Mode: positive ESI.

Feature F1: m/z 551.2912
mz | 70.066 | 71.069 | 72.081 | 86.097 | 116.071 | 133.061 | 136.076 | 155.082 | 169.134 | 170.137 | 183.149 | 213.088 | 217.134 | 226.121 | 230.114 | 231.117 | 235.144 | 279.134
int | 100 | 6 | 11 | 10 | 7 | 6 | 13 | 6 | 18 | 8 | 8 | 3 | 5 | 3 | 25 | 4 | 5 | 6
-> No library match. No confident formula. Fragments with one fitting formula: 169.134 C9H17N2O+, 155.082 C7H11N2O2+, 136.076 C8H10NO+, 116.071 C5H10NO2+, 86.097 C5H12N+, 72.081 C4H10N+, 70.066 C4H8N+. RT 6.9 min.

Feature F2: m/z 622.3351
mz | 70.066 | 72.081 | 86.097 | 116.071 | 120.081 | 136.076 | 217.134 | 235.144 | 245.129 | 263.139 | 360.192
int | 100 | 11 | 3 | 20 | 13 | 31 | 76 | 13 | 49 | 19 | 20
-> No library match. No confident formula. Fragments with one fitting formula: 136.076 C8H10NO+, 120.081 C8H10N+, 116.071 C5H10NO2+, 72.081 C4H10N+, 70.066 C4H8N+. RT 6.1 min.

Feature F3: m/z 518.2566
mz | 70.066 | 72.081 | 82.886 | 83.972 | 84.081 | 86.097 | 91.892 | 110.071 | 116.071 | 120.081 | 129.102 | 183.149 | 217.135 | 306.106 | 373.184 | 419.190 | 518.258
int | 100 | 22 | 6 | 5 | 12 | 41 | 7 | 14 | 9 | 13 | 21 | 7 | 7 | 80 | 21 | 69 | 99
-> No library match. No confident formula. Fragments with one fitting formula: 129.102 C6H13N2O+, 120.081 C8H10N+, 116.071 C5H10NO2+, 110.071 C5H8N3+, 86.097 C5H12N+, 84.081 C5H10N+, 72.081 C4H10N+, 70.066 C4H8N+. RT 6.1 min.

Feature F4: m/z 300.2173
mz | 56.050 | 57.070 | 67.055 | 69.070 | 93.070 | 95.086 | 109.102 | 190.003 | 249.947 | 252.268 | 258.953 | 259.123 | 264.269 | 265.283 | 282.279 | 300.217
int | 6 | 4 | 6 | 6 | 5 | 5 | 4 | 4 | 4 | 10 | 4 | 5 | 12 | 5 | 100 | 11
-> Tentative composition C16H30NO4+. The call may need more than this one scan. Some main peaks are unassigned, so the spectrum may be mixed. RT 10.2 min.

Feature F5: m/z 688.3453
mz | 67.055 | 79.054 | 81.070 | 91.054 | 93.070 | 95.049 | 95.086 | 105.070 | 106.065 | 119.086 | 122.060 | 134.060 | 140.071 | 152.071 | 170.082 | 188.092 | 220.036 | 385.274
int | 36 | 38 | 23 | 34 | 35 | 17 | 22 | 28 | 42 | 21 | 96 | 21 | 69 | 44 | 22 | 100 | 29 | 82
annotation | C5H7+ | C6H7+ | C6H9+ | C7H7+ | C7H9+ | C6H7O+ | C7H11+ | C8H9+ | C7H8N+ | C9H11+ | C7H8NO+ | C8H8NO+ | C7H10NO2+ | C8H10NO2+ | C8H12NO3+ | C8H14NO4+ | C7H11NO5P+ | C25H37O3+
-> Tentatively CCC=CCC=CCC=CCC=CCC=CCC=CCCC(=O)OC(CO)COP(=O)(O)OCCNCC1(O)OCC(O)C(O)C1O or a related isomer (C33H54NO12P, [M+H]+). Estimated probability 0.51. RT 11.2 min.
Possible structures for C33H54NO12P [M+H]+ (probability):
- CCC=CCC=CCC=CCC=CCC=CCC=CCCC(=O)OCC(O)COP(=O)(O)OCCNCC1(O)OCC(O)C(O)C1O (0.30)
- CCC=CCC=CCC=CCC=CCC=CCC=CCCC(=O)OC(CO)COP(=O)(O)OCCNCC1(O)OCC(O)C(O)C1O (0.29)
- something else (0.41)

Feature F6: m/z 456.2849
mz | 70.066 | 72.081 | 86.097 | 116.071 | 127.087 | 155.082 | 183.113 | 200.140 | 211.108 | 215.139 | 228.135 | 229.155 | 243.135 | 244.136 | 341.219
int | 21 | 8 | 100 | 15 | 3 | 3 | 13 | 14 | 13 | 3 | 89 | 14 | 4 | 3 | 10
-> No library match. No confident formula. Fragments with one fitting formula: 116.071 C5H10NO2+, 86.097 C5H12N+, 72.081 C4H10N+, 70.066 C4H8N+. RT 5.3 min.

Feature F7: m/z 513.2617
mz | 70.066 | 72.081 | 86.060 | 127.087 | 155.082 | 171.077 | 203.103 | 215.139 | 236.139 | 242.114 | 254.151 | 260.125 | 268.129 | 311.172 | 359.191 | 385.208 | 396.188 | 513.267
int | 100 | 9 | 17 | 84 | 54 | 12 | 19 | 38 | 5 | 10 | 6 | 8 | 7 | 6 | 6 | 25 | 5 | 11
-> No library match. No confident formula. Fragments with one fitting formula: 171.077 C7H11N2O3+, 155.082 C7H11N2O2+, 127.087 C6H11N2O+, 86.060 C4H8NO+, 72.081 C4H10N+, 70.066 C4H8N+. RT 1.8 min.

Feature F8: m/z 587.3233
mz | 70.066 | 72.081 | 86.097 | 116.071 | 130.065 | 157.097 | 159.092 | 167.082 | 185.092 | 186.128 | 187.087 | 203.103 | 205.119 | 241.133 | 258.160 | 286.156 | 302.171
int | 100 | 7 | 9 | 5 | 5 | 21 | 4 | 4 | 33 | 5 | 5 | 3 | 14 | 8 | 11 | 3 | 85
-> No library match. Candidate ion formulas, none certain: C34H43N4O5+, score 0.15. Fragments with one fitting formula: 157.097 C7H13N2O2+, 86.097 C5H12N+, 72.081 C4H10N+, 70.066 C4H8N+. RT 5.8 min.

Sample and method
Species: Bacteroides thetaiotaomicron
Acquired on: Q Exactive
Sample metadata: time: 0 h; medium: PSB; extract: C18 SPE, methanol-water (1:1); treatment: Mayonnaise extract; strain: VPI-5482; method: C18 reverse phase, positive mode, Q Exactive
Data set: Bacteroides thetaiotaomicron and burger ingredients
